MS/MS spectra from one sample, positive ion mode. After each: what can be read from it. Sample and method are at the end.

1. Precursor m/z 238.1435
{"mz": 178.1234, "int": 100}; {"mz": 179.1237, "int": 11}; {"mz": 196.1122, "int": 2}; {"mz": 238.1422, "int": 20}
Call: Likely formula C13H19NO3 ([M+H]+, ion C13H20NO3+). This scan alone may not settle the call. RT 294 s.
Peaks: 178.1234 = C11H16NO+ (loss of C2H4O2); 238.1422 = C13H20NO3+ precursor

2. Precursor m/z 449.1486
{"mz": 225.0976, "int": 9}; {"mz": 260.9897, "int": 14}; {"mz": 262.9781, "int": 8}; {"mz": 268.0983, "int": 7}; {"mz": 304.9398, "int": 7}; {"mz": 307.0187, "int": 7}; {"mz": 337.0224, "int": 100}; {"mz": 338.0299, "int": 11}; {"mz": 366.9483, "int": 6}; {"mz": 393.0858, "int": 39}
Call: Precursor loses C4H8 to 393.0858. Ranked ion formulas (unconfirmed): C20H25N4O6S+ (score 0.13, explains 59%). RT 306 s.

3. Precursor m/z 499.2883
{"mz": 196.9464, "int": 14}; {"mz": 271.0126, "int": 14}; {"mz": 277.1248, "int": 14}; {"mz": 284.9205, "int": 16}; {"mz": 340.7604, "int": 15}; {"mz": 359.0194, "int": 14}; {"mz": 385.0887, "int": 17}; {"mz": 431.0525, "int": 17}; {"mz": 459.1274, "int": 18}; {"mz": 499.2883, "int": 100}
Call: Ion formula probably C24H44NaO9+. Another ion of the same compound would help confirm this. Some main peaks are unassigned, so the spectrum may be mixed. RT 289 s.

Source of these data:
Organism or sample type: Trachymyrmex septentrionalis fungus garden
Instrument: maXis
Method: C18 reversed phase, ESI, maXis Q-TOF
Extract: dichloromethane/methanol
Material: fungus garden
Project: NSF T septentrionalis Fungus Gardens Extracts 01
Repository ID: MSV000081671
